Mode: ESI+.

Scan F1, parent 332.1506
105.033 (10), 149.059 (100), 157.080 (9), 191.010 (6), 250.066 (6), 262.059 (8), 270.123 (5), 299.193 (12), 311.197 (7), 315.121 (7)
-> [M+NH4]+ of C18H18O5, probably Diethylene glycol dibenzoate, O=C(OCCOCCOC(=O)c1ccccc1)c1ccccc1. Likely class: Benzene and substituted derivatives. A better scan would help confirm this. Estimated probability 0.89. Retention time: 1.0 min.
Candidates for C18H18O5 [M+NH4]+, with the chance of each: Diethylene glycol dibenzoate, O=C(OCCOCCOC(=O)c1ccccc1)c1ccccc1: 89%; other: 11%
Peaks: 315.121 C18H19O5+; 149.059 C9H9O2+ (*CCOC(=O)c1ccccc1); 105.033 C7H5O+ benzoyl

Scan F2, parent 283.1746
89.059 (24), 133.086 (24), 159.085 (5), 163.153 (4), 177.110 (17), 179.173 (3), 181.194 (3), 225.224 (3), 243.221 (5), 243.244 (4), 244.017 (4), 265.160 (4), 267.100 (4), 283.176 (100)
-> The ion is C12H27O7+. May be an in-source fragment. Retention time: 2.1 min.

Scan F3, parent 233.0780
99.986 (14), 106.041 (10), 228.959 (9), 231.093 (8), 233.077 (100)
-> Ion formula probably C11H14NaO4+. This ion alone may not settle the call. Retention time: 1.3 min.

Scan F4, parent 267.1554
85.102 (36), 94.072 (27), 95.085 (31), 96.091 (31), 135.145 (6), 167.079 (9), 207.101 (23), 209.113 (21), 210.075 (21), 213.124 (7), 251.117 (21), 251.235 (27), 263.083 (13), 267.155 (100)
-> Ion formula probably C13H24NaO4+. A better scan would help confirm this. Retention time: 1.9 min.

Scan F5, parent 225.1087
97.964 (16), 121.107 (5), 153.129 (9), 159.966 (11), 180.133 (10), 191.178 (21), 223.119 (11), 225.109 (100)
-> Ion formula probably C10H18NaO4+. A better scan would help confirm this. Retention time: 1.9 min.

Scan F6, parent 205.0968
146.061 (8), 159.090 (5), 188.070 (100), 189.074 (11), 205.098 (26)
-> [M+H]+ of C11H12N2O2; best candidate, uncertain: Tryptophan, NC(Cc1c[nH]c2ccccc12)C(=O)O. Likely class: Indoles and derivatives. A better scan would help confirm this. Estimated probability 0.70. Retention time: 1.4 min.
Candidates for C11H12N2O2 [M+H]+, with the chance of each: Tryptophan, NC(Cc1c[nH]c2ccccc12)C(=O)O: 70%; 2-(1H-indol-3-ylmethylamino)acetic acid, O=C(O)CNCc1c[nH]c2ccccc12: 4%; other: 26%
Peaks: 205.098 C11H13N2O2+ (precursor); 188.070 C11H10NO2+

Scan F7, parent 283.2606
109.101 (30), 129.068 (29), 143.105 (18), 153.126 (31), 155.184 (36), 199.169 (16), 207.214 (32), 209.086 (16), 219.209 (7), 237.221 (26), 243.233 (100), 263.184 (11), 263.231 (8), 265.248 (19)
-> Ion formula probably C18H35O2+. A better scan would help confirm this. Retention time: 1.1 min.

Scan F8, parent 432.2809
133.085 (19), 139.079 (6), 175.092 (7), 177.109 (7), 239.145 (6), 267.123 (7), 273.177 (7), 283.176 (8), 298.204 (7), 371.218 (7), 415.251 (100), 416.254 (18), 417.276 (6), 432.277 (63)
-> Ion formula probably C18H42NO10+. This ion alone may not settle the call. Estimated probability 0.80. Retention time: 2.2 min.
Peaks: 432.277 C18H42NO10+ (precursor); 415.251 C18H39O10+; 283.176 C12H27O7+; 133.085 C6H13O3+

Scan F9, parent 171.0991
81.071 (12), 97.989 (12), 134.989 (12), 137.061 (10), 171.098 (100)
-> Ion formula probably C7H16NaO3+. A better scan would help confirm this. Retention time: 2.0 min.

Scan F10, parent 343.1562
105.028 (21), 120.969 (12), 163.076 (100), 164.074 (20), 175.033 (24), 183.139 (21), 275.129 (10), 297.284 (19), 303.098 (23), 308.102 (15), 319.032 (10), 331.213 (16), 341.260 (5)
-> The ion is C20H23O5+. A better scan would help confirm this. Retention time: 1.3 min.

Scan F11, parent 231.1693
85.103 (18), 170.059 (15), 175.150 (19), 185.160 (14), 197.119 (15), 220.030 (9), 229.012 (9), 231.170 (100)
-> The ion is C11H23N2O3+. A better scan would help confirm this. Retention time: 1.8 min.

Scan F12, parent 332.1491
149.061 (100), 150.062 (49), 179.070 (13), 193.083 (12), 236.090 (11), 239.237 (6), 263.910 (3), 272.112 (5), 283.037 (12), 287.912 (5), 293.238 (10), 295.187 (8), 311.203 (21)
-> Ion formula probably C18H22NO5+. Retention time: 1.6 min.

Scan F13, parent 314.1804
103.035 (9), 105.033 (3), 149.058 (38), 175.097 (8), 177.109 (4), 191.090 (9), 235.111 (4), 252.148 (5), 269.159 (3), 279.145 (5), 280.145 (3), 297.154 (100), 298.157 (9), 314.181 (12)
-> C12H28NO8+; most likely C12H24O8 as [M+NH4]+. No structure assigned. A better scan would help confirm this. Estimated probability 0.90. Retention time: 2.1 min.
Peaks: 314.181 C12H28NO8+ (precursor); 297.154 C12H25O8+; 279.145 C12H23O7+

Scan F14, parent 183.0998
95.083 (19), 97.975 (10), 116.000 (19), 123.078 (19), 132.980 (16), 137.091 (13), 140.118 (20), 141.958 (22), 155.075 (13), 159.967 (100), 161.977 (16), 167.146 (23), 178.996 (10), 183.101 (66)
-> The ion is C10H15O3+. A better scan would help confirm this. Some main peaks are unassigned, so the spectrum may be mixed. Retention time: 2.0 min.

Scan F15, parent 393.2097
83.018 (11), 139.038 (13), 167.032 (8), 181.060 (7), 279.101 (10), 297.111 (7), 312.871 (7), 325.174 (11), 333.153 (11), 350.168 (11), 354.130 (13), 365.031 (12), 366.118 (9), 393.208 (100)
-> Ion formula probably C16H34NaO9+. This ion alone may not settle the call. Retention time: 1.8 min.

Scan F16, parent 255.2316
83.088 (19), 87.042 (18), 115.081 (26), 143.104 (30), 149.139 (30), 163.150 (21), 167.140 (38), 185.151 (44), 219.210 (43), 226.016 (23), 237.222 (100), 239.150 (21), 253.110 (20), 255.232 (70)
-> C16H31O2+; most likely C16H30O2 as [M+H]+. No structure assigned. Some main peaks are unassigned, so the spectrum may be mixed. Retention time: 1.5 min.

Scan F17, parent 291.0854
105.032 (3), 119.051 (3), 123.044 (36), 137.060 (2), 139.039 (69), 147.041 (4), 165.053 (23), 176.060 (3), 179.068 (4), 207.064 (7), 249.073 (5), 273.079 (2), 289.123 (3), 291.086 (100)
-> C15H15O6+; most likely C15H14O6 as [M+H]+. No structure assigned. A better scan would help confirm this. Estimated probability 0.80. Retention time: 2.1 min.
Candidates for C15H14O6 [M+H]+, with the chance of each: 2-(2,3-dihydroxyphenyl)-3,4-dihydro-2H-chromene-3,5,7-triol, Oc1cc(O)c2c(c1)OC(c1cccc(O)c1O)C(O)C2: 13%; O=C1C=CC(C2Oc3cc(O)cc(O)c3CC2O)CC1=O: 11%; epicatechin, Oc1cc(O)c2c(c1)OC(c1ccc(O)c(O)c1)C(O)C2: 7%; Oc1cc(O)c2c(c1)OC(c1cc(O)c(O)c(O)c1)CC2: 4%; other: 65%
Peaks: 291.086 C15H15O6+ (precursor); 207.064 C11H11O4+; 139.039 C7H7O3+; 123.044 C7H7O2+

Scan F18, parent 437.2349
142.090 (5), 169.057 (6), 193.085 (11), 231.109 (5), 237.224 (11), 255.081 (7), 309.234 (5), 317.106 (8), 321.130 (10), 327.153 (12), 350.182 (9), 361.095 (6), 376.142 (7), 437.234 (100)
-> Ion formula probably C18H38NaO10+. This ion alone may not settle the call. Retention time: 1.9 min.

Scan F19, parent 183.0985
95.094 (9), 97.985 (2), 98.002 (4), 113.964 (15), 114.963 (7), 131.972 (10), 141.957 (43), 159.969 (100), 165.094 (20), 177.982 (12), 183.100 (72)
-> Likely inorganic or metal-containing ion. A better scan would help confirm this. Estimated probability 0.75. Retention time: 1.3 min.

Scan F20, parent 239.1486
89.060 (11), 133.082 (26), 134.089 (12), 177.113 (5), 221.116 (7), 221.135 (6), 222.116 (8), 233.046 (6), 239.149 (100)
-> The ion is C10H23O6+. A better scan would help confirm this. Retention time: 1.8 min.

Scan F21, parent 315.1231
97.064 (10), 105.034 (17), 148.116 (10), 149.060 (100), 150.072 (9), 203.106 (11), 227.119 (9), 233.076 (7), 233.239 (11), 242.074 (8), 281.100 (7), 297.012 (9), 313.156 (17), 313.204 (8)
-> [M+H]+ of C18H18O5; best candidate, uncertain: Diethylene glycol dibenzoate, O=C(OCCOCCOC(=O)c1ccccc1)c1ccccc1. Estimated probability 0.56. Retention time: 1.5 min.
Candidates for C18H18O5 [M+H]+, with the chance of each: Diethylene glycol dibenzoate, O=C(OCCOCCOC(=O)c1ccccc1)c1ccccc1: 56%; other: 44%
Peaks: 203.106 C13H15O2+; 149.060 C9H9O2+; 105.034 C7H5O+; 97.064 C6H9O+

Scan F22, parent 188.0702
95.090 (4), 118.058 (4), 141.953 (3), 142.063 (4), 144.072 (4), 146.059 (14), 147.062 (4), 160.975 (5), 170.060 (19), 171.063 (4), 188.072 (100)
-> Candidate ion formulas, none certain: C11H10NO2+ (34% of fragment height). If right, neutral C11H9NO2, [M+H]+. Under C11H10NO2+: fragment formulas: 170.060 C11H8NO+, 146.059 C9H8NO+. Precursor loses H2O to 170.060, C2H2O to 146.059. Retention time: 1.3 min.

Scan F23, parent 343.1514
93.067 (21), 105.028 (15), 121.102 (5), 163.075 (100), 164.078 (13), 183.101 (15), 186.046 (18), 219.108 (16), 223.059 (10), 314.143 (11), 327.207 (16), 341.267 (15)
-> [M+H]+ of C20H22O5; best candidate, uncertain: Di(propylene glycol) dibenzoate, CC(COCC(C)OC(=O)c1ccccc1)OC(=O)c1ccccc1. Estimated probability 0.56. Retention time: 1.4 min.
Candidates for C20H22O5 [M+H]+, with the chance of each: Di(propylene glycol) dibenzoate, CC(COCC(C)OC(=O)c1ccccc1)OC(=O)c1ccccc1: 56%; 2-(2-benzoyloxypropoxy)propyl benzoate, CC(COC(=O)c1ccccc1)OCC(C)OC(=O)c1ccccc1: 5%; other: 39%
Peaks: 223.059 C11H11O5+; 183.101 C10H15O3+; 163.075 C10H11O2+; 121.102 C9H13+

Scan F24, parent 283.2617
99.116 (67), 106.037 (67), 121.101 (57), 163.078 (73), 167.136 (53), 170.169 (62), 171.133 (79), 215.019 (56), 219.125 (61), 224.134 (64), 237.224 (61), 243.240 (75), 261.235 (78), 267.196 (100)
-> Ion formula probably C18H35O2+. Some main peaks are unassigned, so the spectrum may be mixed. Retention time: 1.6 min.

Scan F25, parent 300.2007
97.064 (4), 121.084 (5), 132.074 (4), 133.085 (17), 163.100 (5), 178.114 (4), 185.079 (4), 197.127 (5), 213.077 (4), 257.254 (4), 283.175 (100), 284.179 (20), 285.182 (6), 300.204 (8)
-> Ion formula probably C12H30NO7+. This ion alone may not settle the call. Estimated probability 0.86. Retention time: 2.1 min.
Peaks: 300.204 C12H30NO7+ (precursor); 283.175 C12H27O7+; 133.085 C6H13O3+

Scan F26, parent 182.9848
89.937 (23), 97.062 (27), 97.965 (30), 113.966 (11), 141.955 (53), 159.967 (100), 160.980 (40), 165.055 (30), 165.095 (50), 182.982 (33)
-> Likely inorganic or metal-containing ion. A better scan would help confirm this. Estimated probability 0.76. Retention time: 1.9 min.

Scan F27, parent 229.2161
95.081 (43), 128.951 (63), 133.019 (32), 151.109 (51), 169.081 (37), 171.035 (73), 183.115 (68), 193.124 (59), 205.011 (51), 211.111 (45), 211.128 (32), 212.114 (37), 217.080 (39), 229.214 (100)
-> Ion formula probably C14H29O2+. A better scan would help confirm this. Some main peaks are unassigned, so the spectrum may be mixed. Retention time: 1.0 min.

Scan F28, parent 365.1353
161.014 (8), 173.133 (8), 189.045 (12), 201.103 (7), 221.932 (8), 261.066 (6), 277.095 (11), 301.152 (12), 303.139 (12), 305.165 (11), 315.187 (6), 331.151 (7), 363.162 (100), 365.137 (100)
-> Ion formula probably C20H22NaO5+. This ion alone may not settle the call. Some main peaks are unassigned, so the spectrum may be mixed. Retention time: 2.0 min.

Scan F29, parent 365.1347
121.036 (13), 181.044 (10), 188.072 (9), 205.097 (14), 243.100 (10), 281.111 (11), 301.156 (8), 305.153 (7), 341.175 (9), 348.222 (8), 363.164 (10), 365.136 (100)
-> Ion formula probably C20H22NaO5+. This ion alone may not settle the call. Retention time: 1.4 min.

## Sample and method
Sample origin: Homo sapiens
Acquired on: maXis
Preparation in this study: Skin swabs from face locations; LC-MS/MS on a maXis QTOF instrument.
Treatment: Colgate facial cleanser
Time: day 1, 8 hours after first use
Material: facial skin swab
Study: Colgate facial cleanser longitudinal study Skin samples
